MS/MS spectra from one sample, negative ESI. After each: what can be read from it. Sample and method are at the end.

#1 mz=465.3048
68.8967	11
96.9602	100	HO4S-
465.3056	65	C27H45O4S- precursor
Call: Tentatively cholesterol sulfate, CC(C)CCCC(C)C1CCC2C3CC=C4CC(OS(=O)(=O)O)CCC4(C)C3CCC12C or a related isomer (C27H46O4S, [M-H]-). Class: Steroids and steroid derivatives. Confidence 0.62.
Possible structures for C27H46O4S [M-H]- (probability): 48% cholesterol sulfate, CC(C)CCCC(C)C1CCC2C3CC=C4CC(OS(=O)(=O)O)CCC4(C)C3CCC12C; 4% 5a-cholest-7-en-3b-ol sulfate, CC(C)CCCC(C)C1CCC2C3=CCC4CC(OS(=O)(=O)O)CCC4(C)C3CCC21C; 48% not listed

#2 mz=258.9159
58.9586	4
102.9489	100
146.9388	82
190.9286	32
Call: Reads as inorganic or metal-containing ion. Confidence 0.80.

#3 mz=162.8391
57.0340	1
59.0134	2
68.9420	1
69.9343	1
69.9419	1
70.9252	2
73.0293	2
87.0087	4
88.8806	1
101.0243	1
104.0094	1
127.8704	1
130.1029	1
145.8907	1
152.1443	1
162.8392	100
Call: No confident formula. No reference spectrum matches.

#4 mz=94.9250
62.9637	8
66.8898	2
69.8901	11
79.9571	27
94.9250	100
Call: Reads as inorganic or metal-containing ion. Confidence 0.80.
